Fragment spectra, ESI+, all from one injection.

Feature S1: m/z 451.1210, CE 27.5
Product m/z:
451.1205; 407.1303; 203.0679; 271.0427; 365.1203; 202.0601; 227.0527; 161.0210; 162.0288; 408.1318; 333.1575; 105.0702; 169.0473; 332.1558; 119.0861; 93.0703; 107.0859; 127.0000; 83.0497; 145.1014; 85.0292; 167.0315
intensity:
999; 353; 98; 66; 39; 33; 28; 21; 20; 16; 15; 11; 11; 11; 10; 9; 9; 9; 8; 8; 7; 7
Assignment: C19H24NaO11+; most likely C19H24O11 as [M+Na]+. No structure assigned.

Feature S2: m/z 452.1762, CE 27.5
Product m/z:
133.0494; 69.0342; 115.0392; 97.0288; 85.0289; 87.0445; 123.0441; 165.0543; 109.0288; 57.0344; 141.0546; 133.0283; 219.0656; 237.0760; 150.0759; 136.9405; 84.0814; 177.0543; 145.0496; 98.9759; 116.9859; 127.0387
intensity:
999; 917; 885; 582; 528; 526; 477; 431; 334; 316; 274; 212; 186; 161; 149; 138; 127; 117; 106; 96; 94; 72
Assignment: [M+NH4]+ of C18H26O12; a weak lead is COc1cc(OC2OC(COC3OCC(O)(CO)C3O)C(O)C(O)C2O)ccc1O or something close to it.
Candidates for C18H26O12 [M+NH4]+, with the chance of each: 0.32 COc1cc(OC2OC(COC3OCC(O)(CO)C3O)C(O)C(O)C2O)ccc1O; 0.05 COc1cc(OC2OC(CO)C(O)C(O)C2OC2OCC(O)(CO)C2O)ccc1O; 0.63 something else
Peaks: 237.0760: C12H13O5+; 219.0656: C12H11O4+; 177.0543: C10H9O3+; 165.0543: C9H9O3+; 150.0759: C5H12NO4+; 145.0496: C6H9O4+; 141.0546: C7H9O3+; 133.0494: C5H9O4+; 133.0283: C8H5O2+; 127.0387: C6H7O3+; 123.0441: C7H7O2+; 115.0392: C5H7O3+; 109.0288: C6H5O2+; 97.0288: C5H5O2+; 87.0445: C4H7O2+; 85.0289: C4H5O2+; 69.0342: C4H5O+; 57.0344: C3H5O+

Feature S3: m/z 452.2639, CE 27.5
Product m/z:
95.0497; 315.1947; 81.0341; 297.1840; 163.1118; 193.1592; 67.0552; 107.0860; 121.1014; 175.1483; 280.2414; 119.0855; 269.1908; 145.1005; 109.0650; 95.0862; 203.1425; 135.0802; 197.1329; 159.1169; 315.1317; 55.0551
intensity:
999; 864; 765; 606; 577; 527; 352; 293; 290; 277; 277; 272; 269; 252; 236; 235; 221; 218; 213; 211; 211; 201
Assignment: C24H38NO7+; most likely C24H37NO7 as [M+H]+. No structure assigned. Class: Prenol lipids.
Candidates, with the chance of each: 0.35 C=CCNC(=O)OC1C(O)C2(C)OC(C)(C=C)CC(=O)C2(O)C2(C)C(O)CCC(C)(C)C12 as [M+H]+; 0.14 C=CCNC(=O)OC1C(O)C2C(C)(C)CCC(O)C2(C)C2(O)C(=O)CC(C)(C=C)OC12C as [M+H]+; 0.05 C=CC1(C)CC(=O)C2(O)C(C)(O1)C(O)C(OC(=O)NCCOC)C1C(C)(C)CCC(O)C12C as [M+H-H2O]+; 0.46 something else
Peaks: 315.1317: C14H21NO7+•; 269.1908: C19H25O+; 203.1425: C14H19O+; 197.1329: C15H17+; 193.1592: C13H21O+; 175.1483: C13H19+; 163.1118: C11H15O+; 159.1169: C12H15+; 145.1005: C11H13+; 135.0802: C9H11O+; 121.1014: C9H13+; 119.0855: C9H11+; 109.0650: C7H9O+; 107.0860: C8H11+; 95.0862: C7H11+; 95.0497: C6H7O+; 81.0341: C5H5O+; 67.0552: C5H7+; 55.0551: C4H7+

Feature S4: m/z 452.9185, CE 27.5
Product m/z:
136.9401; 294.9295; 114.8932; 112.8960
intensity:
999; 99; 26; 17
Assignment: Likely inorganic or metal-containing ion.

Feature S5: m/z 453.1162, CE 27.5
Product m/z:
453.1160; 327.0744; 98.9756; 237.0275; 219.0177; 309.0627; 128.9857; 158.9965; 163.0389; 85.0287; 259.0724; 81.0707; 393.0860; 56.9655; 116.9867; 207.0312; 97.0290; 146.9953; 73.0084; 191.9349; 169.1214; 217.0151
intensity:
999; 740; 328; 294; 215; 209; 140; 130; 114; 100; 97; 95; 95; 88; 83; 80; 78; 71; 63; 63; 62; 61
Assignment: Fragments with one fitting formula: 97.0290 C5H5O2+, 85.0287 C4H5O2+.

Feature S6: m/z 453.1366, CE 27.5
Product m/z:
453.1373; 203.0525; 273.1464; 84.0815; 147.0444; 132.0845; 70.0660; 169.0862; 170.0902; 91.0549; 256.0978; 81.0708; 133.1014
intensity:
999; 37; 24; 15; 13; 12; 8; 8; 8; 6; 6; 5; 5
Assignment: Fragments with one fitting formula: 169.0862 C9H13O3+, 133.1014 C10H13+.

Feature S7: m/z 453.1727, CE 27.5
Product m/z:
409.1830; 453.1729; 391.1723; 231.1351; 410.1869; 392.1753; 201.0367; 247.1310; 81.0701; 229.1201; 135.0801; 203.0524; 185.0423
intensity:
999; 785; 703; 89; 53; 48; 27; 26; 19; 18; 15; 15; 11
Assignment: Candidate ion formulas, none certain: C20H30NaO10+ (84% of fragment height). Top candidate: [M+Na]+ of C20H30O10. Assuming C20H30NaO10+: peaks explained: 409.1830 C19H30NaO8+, 391.1723 C19H28NaO7+, 231.1351 C13H20NaO2+. Precursor loses CO2 to 409.1830.

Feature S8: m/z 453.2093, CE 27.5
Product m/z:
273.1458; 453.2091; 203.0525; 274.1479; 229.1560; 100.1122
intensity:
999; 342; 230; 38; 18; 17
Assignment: C21H34NaO9+; most likely C21H34O9 as [M+Na]+. No structure assigned. Class: Prenol lipids.
Peaks: 453.2091: C21H34NaO9+ precursor; 273.1458: C15H22NaO3+; 203.0525: C6H12NaO6+

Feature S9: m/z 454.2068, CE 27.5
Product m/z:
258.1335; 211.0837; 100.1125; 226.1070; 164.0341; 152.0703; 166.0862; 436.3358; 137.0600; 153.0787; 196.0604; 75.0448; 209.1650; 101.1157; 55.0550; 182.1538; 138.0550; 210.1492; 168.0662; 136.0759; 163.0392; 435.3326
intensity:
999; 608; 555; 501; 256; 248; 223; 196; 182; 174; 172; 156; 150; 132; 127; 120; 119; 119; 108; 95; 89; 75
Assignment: Tentative composition C22H32NO9+.
Peaks: 258.1335: C12H20NO5+; 226.1070: C11H16NO4+; 211.0837: C10H13NO4+•; 210.1492: C12H20NO2+; 196.0604: C9H10NO4+; 182.1538: C11H20NO+; 168.0662: C8H10NO3+; 166.0862: C9H12NO2+; 164.0341: C8H6NO3+; 163.0392: C9H7O3+; 153.0787: C8H11NO2+•; 152.0703: C8H10NO2+; 138.0550: C7H8NO2+; 137.0600: C8H9O2+; 136.0759: C8H10NO+; 100.1125: C6H14N+; 75.0448: C3H7O2+; 55.0550: C4H7+

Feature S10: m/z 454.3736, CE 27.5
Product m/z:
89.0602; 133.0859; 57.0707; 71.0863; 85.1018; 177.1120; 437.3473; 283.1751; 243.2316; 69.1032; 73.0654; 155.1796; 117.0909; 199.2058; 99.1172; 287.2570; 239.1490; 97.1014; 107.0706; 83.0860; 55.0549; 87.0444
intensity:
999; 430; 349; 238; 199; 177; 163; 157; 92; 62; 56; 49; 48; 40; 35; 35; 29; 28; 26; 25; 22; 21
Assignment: [M+NH4]+ of C23H48O7; a weak lead is CCCCCCCCCCCOCCOCCOCCOCCOCCOCCO or something close to it. Class: Organooxygen compounds.
Candidates for C23H48O7 [M+NH4]+, with the chance of each: 0.67 CCCCCCCCCCCOCCOCCOCCOCCOCCOCCO; 0.33 something else
Peaks: 437.3473: C23H49O7+ loss of NH3; 283.1751: C12H27O7+; 243.2316: C15H31O2+; 199.2058: C13H27O+; 177.1120: C8H17O4+; 155.1796: C11H23+; 133.0859: C6H13O3+; 117.0909: C6H13O2+; 89.0602: C4H9O2+; 85.1018: C6H13+; 73.0654: C4H9O+; 71.0863: C5H11+; 57.0707: C4H9+

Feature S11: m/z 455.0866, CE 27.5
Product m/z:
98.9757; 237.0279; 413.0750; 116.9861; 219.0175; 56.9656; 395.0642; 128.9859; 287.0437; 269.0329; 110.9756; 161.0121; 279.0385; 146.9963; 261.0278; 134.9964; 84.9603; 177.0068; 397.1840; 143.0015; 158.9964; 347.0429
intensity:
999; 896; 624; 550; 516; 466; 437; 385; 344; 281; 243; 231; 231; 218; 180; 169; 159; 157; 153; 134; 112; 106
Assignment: Probably not a sample metabolite as such: calcium adduct ion, CaC18H23O11+.

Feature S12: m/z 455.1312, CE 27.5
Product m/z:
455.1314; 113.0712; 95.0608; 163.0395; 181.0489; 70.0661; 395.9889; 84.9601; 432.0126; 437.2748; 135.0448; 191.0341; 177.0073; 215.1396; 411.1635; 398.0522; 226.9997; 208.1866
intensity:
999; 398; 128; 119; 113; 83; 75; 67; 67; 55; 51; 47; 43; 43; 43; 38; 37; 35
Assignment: Fragments with one fitting formula: 113.0712 C5H9N2O+, 95.0608 C5H7N2+.

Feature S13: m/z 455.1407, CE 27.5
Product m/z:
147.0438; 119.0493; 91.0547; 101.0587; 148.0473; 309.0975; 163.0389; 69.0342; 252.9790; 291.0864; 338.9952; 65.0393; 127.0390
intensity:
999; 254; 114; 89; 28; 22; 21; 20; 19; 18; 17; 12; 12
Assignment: Candidate ion formulas, none certain: C18H23N4O10+ (80% of fragment height). Top candidate: [M+H]+ of C18H22N4O10. Assuming C18H23N4O10+: main product ions: 147.0438 C9H7O2+, 119.0493 C8H7O+, 91.0547 C7H7+.

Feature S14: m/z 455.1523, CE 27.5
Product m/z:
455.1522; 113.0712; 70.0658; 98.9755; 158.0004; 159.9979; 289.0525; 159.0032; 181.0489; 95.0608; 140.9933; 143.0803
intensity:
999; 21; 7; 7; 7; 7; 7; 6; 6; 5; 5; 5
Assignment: Candidate ion formulas, none certain: C17H23N6O9+ (83% of fragment height). Fragments with one fitting formula: 113.0712 C5H9N2O+, 95.0608 C5H7N2+, 70.0658 C4H8N+. Often a marker: 70.0658 (proline immonium); isomers are possible.

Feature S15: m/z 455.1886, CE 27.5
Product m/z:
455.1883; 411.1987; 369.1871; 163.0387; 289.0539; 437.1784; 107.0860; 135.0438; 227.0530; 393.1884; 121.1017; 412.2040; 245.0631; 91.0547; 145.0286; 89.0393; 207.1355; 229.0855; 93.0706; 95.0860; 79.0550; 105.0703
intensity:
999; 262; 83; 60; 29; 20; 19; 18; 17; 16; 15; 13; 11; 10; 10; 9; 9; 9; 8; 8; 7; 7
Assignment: C20H32NaO10+; most likely C20H32O10 as [M+Na]+. No structure assigned.
Peaks: 455.1883: C20H32NaO10+ precursor; 437.1784: C20H30NaO9+ loss of H2O; 411.1987: C19H32NaO8+ loss of CO2; 393.1884: C19H30NaO7+ loss of CH2O3; 289.0539: C9H14NaO9+; 245.0631: C8H14NaO7+; 227.0530: C8H12NaO6+; 163.0387: C9H7O3+; 135.0438: C8H7O2+; 121.1017: C9H13+; 107.0860: C8H11+

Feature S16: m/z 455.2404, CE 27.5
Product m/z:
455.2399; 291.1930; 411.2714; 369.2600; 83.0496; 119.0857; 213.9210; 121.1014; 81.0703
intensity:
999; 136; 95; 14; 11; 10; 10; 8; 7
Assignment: Tentative composition C25H36NaO6+.
Peaks: 455.2399: C25H36NaO6+ precursor; 291.1930: C16H28NaO3+; 121.1014: C9H13+; 119.0857: C9H11+; 83.0496: C5H7O+; 81.0703: C6H9+

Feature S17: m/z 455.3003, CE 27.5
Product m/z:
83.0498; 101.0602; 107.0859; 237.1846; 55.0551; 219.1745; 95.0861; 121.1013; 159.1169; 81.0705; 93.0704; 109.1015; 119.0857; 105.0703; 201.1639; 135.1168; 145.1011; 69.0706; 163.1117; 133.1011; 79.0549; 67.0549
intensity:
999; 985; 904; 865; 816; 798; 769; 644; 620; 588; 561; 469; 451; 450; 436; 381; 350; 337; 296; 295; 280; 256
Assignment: Tentative composition C25H43O7+.
Peaks: 237.1846: C15H25O2+; 219.1745: C15H23O+; 201.1639: C15H21+; 163.1117: C11H15O+; 159.1169: C12H15+; 145.1011: C11H13+; 135.1168: C10H15+; 133.1011: C10H13+; 121.1013: C9H13+; 119.0857: C9H11+; 109.1015: C8H13+; 107.0859: C8H11+; 105.0703: C8H9+; 101.0602: C5H9O2+; 95.0861: C7H11+; 93.0704: C7H9+; 83.0498: C5H7O+; 81.0705: C6H9+; 79.0549: C6H7+; 69.0706: C5H9+; 67.0549: C5H7+; 55.0551: C4H7+

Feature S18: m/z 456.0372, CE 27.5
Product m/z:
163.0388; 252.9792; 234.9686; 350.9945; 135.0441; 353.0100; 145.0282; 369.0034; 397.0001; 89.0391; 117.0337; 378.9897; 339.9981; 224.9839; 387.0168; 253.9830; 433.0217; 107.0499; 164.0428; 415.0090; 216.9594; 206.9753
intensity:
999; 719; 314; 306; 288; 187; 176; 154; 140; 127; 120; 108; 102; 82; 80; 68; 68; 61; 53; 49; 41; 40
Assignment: Fragments with one fitting formula: 89.0391 C7H5+.

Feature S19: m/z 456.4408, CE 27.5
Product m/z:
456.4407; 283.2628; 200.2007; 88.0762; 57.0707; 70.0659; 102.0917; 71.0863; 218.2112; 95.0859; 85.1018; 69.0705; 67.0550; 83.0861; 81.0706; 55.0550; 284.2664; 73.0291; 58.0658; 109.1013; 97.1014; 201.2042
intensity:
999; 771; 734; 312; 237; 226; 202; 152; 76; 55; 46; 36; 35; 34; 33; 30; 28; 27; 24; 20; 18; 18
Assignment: Tentative composition C28H58NO3+.
Peaks: 456.4407: C28H58NO3+ precursor; 283.2628: C18H35O2+; 218.2112: C12H28NO2+; 200.2007: C12H26NO+; 95.0859: C7H11+; 85.1018: C6H13+; 83.0861: C6H11+; 81.0706: C6H9+; 71.0863: C5H11+; 69.0705: C5H9+; 67.0550: C5H7+; 57.0707: C4H9+

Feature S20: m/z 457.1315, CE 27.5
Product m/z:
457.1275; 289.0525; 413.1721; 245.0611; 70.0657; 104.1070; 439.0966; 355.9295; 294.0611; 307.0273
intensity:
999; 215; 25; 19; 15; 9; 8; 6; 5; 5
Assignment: Candidate ion formulas, none certain: C26H22N2O4P+ (76% of fragment height). Fragments with one fitting formula: 70.0657 C4H8N+.

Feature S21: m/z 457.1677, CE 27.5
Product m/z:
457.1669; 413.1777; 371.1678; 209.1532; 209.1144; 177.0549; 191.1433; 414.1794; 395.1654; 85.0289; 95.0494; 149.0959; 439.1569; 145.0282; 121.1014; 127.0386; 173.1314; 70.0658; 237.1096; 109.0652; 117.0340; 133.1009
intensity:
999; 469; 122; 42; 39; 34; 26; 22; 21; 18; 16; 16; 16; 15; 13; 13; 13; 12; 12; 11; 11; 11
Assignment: C19H30NaO11+; most likely C19H30O11 as [M+Na]+. No structure assigned.
Peaks: 457.1669: C19H30NaO11+ precursor; 413.1777: C18H30NaO9+ loss of CO2; 371.1678: C16H28NaO8+ loss of C3H2O3; 209.1532: C13H21O2+; 209.1144: C10H18NaO3+; 191.1433: C13H19O+; 177.0549: C10H9O3+

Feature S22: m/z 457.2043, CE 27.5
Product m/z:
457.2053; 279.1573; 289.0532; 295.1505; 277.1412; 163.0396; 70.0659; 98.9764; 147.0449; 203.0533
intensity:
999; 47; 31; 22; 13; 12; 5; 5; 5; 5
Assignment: Precursor loses C6H12O6 to 277.1412.
